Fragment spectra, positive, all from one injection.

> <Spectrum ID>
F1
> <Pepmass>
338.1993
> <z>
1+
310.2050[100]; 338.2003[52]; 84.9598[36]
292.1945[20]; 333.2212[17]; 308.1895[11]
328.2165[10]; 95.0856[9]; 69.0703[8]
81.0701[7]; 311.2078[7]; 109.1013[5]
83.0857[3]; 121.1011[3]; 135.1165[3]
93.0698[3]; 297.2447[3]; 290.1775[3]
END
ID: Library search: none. Formula: undetermined. Losses from the precursor: CO to 310.2050, CH2O to 308.1895, CH2O2 to 292.1945. Fragments with one fitting formula: 109.1013 C8H13+, 95.0856 C7H11+, 81.0701 C6H9+, 69.0703 C5H9+. Retention time: 7.0 min.

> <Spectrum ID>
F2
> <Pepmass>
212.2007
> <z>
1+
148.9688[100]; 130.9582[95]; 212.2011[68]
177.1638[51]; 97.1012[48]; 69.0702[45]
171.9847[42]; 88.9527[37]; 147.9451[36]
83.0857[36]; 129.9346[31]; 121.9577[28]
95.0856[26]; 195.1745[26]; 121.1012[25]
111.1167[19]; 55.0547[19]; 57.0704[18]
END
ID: Composition C13H26NO+; not identified further. A better scan would help confirm this. Retention time: 7.1 min.

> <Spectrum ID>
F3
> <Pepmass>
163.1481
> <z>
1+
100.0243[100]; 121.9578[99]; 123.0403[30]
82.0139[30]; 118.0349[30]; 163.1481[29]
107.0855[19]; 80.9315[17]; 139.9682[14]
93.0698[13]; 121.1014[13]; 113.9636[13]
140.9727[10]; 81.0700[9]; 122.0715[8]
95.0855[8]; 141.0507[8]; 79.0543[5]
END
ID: Best ion formula, uncertain: C12H19+. Possibly formed in the source. Some main peaks are unassigned, so the spectrum may be mixed. Retention time: 7.1 min.

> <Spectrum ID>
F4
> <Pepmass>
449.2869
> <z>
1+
449.2870[100] (C24H42NaO6+ (precursor)); 71.0858[22] (C5H11+); 99.0804[13] (C6H11O+)
133.0859[8]; 89.0600[7]; 57.0703[6] (C4H9+)
403.3185[3]; 105.0700[3] (C8H9+); 431.3171[3]
119.0855[3] (C9H11+); 413.3058[3]; 185.1334[2] (C14H17+)
385.3132[2]; 69.0701[2] (C5H9+); 287.2380[2] (C20H31O+)
333.8548[2]; 280.8914[2]; 67.0546[2] (C5H7+)
END
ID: Best ion formula, uncertain: C24H42NaO6+. Another ion of the same compound would help confirm this. Estimated probability 0.70. Retention time: 7.1 min.

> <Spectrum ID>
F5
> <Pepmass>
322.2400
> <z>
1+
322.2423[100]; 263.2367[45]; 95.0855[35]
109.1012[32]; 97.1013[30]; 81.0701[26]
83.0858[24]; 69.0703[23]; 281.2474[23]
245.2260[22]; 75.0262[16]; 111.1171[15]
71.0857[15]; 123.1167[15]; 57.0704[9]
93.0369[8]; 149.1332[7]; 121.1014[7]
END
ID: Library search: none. Formula: undetermined. Fragments with one fitting formula: 149.1332 C11H17+, 121.1014 C9H13+, 111.1171 C8H15+, 109.1012 C8H13+, 97.1013 C7H13+, 95.0855 C7H11+, 83.0858 C6H11+, 81.0701 C6H9+, 71.0857 C5H11+, 69.0703 C5H9+, 57.0704 C4H9+. Retention time: 7.1 min.

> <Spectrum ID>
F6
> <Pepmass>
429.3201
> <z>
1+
69.0338[100] (C4H5O+); 129.0547[89] (C6H9O3+); 371.1889[70]
353.1765[59]; 83.0492[52] (C5H7O+); 95.0857[50] (C7H11+)
111.0442[45] (C6H7O2+); 81.0701[44] (C6H9+); 69.0703[42] (C5H9+)
83.0857[39] (C6H11+); 85.0285[35] (C4H5O2+); 81.0337[34] (C5H5O+)
121.1012[34] (C9H13+); 429.3182[32] (C24H45O6+ (precursor)); 67.0546[30] (C5H7+)
55.0548[26] (C4H7+); 135.1169[26] (C10H15+); 394.2028[26]
END
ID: Tentatively Sorbitan monooleate, CCCCCCCCC=CCCCCCCCC(=O)OCC(O)C1OCC(O)C1O or a related isomer (C24H44O6, [M+H]+). Estimated probability 0.52. Retention time: 7.1 min.
Possible structures for C24H44O6 [M+H]+ (probability): Sorbitan monooleate, CCCCCCCCC=CCCCCCCCC(=O)OCC(O)C1OCC(O)C1O, p=0.48 | CCCCCCCCC=CCCCCCCCC(=O)OC(CO)C1OCC(O)C1O, p=0.05 | other, p=0.47

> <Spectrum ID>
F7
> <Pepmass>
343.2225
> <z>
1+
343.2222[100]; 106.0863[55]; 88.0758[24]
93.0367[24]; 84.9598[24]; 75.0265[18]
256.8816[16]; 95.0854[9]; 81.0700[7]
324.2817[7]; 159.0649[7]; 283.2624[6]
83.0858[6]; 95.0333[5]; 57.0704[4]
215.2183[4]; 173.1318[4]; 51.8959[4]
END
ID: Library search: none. Formula: undetermined. Fragments with one fitting formula: 173.1318 C13H17+, 106.0863 C4H12NO2+, 95.0854 C7H11+, 88.0758 C4H10NO+, 83.0858 C6H11+, 81.0700 C6H9+, 57.0704 C4H9+. Retention time: 7.1 min.

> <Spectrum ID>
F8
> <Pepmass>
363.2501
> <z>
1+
363.2506[100] (C20H36NaO4+ (precursor)); 321.2404[62] (C18H34NaO3+ (C2H2O lost)); 71.0858[28] (C5H11+)
322.2445[24]; 57.0704[21] (C4H9+); 81.0700[20] (C6H9+)
83.0859[16] (C6H11+); 95.0857[12] (C7H11+); 67.0547[11] (C5H7+)
109.1012[9] (C8H13+); 97.1014[9] (C7H13+); 69.0700[7] (C5H9+)
308.2968[7]; 123.1164[7] (C9H15+); 201.2173[6]
89.0604[5]; 169.2039[5]; 59.0496[5] (C3H7O+)
END
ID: Best ion formula, uncertain: C20H36NaO4+. Another ion of the same compound would help confirm this. Estimated probability 0.77. Retention time: 7.1 min.

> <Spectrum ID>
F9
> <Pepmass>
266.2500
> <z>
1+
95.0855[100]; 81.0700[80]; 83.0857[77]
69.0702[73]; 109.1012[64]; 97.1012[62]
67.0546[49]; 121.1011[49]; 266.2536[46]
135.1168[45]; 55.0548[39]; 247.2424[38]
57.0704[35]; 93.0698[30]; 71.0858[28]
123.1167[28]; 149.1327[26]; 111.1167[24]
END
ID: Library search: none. Formula: undetermined. Fragments with one fitting formula: 149.1327 C11H17+, 83.0857 C6H11+, 71.0858 C5H11+, 69.0702 C5H9+, 67.0546 C5H7+, 57.0704 C4H9+, 55.0548 C4H7+. Retention time: 7.1 min.

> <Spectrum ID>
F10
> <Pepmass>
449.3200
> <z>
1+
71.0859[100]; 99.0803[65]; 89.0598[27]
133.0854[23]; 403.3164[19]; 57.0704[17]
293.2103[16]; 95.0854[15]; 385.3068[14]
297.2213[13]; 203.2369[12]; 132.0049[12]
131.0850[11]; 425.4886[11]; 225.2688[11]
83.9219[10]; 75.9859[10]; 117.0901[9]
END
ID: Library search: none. Tentative formulas, best first: C22H45N2O7+, score 0.15. Fragments with one fitting formula: 131.0850 C10H11+, 95.0854 C7H11+, 89.0598 C4H9O2+, 71.0859 C5H11+, 57.0704 C4H9+. Retention time: 7.1 min.

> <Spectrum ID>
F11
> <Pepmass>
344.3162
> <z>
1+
106.0863[100] (C4H12NO2+); 88.0758[54] (C4H10NO+); 283.2628[17] (C18H35O2+ (C2H7NO lost))
344.3163[11] (C20H42NO3+ (precursor)); 70.0656[9] (C4H8N+); 303.1938[6]
326.3047[4]; 84.9598[4]; 256.8822[3]
95.0853[3]
END
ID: Likely N,N-bis(2-hydroxyethyl)hexadecanamide, CCCCCCCCCCCCCCCC(=O)N(CCO)CCO or a close isomer (C20H41NO3, [M+H]+). Estimated probability 0.77. Retention time: 7.1 min.
Possible structures for C20H41NO3 [M+H]+ (probability): N,N-bis(2-hydroxyethyl)hexadecanamide, CCCCCCCCCCCCCCCC(=O)N(CCO)CCO, p=0.77 | other, p=0.23

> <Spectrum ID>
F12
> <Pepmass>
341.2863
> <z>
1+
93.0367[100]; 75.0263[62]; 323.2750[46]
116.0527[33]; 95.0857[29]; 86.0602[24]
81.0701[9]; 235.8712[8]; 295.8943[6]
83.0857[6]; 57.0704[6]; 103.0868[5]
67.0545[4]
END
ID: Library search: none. Formula: undetermined. Losses from the precursor: H2O to 323.2750. Fragments with one fitting formula: 103.0868 C4H11N2O+, 95.0857 C7H11+, 86.0602 C4H8NO+, 83.0857 C6H11+, 81.0701 C6H9+, 57.0704 C4H9+. Retention time: 7.1 min.

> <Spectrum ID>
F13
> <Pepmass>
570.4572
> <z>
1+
89.0598[100] (C4H9O2+); 133.0862[65] (C6H13O3+); 71.0858[54] (C5H11+)
57.0703[42] (C4H9+); 85.1013[38] (C6H13+); 177.1124[16] (C8H17O4+)
87.0435[10] (C4H7O2+); 392.9268[9]; 334.9440[7]
321.2813[7]; 277.3344[7]
END
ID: Tentatively CCCCCCCCCCCCCOCCOCCOCCOCCOCCOCCOCCOCCO or a related isomer (C29H60O9, [M+NH4]+). Estimated probability 0.54. Retention time: 7.1 min.
Possible structures for C29H60O9 [M+NH4]+ (probability): CCCCCCCCCCCCCOCCOCCOCCOCCOCCOCCOCCOCCO, p=0.54 | CC(C)CCCCCCCCCCOCCOCCOCCOCCOCCOCCOCCOCCO, p=0.05 | CCCCCCCCCCCC(C)OCCOCCOCCOCCOCCOCCOCCOCCO, p=0.04 | other, p=0.37

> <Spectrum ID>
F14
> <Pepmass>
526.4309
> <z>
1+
89.0598[100]; 133.0856[70]; 71.0858[43] (C5H11+)
57.0703[40] (C4H9+); 85.1011[34] (C6H13+); 312.2893[24]
184.0723[24] (C9H12O4+•); 255.2305[15]; 87.0440[10] (C4H7O2+)
177.1118[9]; 104.1074[9]; 327.2015[8] (C14H31O8+)
102.0911[8]; 123.1164[7] (C9H15+); 116.0657[7]
108.0383[6]; 93.9991[5]
END
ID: Tentatively CCCCCCCCCCCCCOCCOCCOCCOCCOCCOCCOCCO or a related isomer (C27H56O8, [M+NH4]+). Likely class: Organooxygen compounds. Estimated probability 0.67. Retention time: 7.1 min.
Possible structures for C27H56O8 [M+NH4]+ (probability): CCCCCCCCCCCCCOCCOCCOCCOCCOCCOCCOCCO, p=0.67 | CC(C)CCCCCCCCCCOCCOCCOCCOCCOCCOCCOCCO, p=0.04 | other, p=0.29

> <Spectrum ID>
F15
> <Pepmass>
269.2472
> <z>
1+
228.2321[100]; 269.2473[85] (C17H33O2+ (precursor)); 95.0855[34] (C7H11+)
81.0700[33] (C6H9+); 69.0702[25] (C5H9+); 109.1012[22] (C8H13+)
83.0856[21] (C6H11+); 97.1012[15] (C7H13+); 55.0547[13] (C4H7+)
135.1166[12] (C10H15+); 67.0545[12] (C5H7+); 123.1167[10] (C9H15+)
57.0339[10] (C3H5O+); 57.0703[9] (C4H9+); 107.0856[8] (C8H11+)
149.1322[8]; 93.0698[8] (C7H9+); 121.1009[7] (C9H13+)
END
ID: Composition C17H33O2+; not identified further. Estimated probability 0.99. Retention time: 7.1 min.

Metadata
Sample origin: Mus musculus
MS platform: Q Exactive
Treatment: control (no sleep deprivation)
Strain: C57BL/6N
Extract: methanol-water (4:1)
Health: healthy
Material: serum
Method: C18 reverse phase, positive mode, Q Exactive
Dataset: ONR Primary - plasma
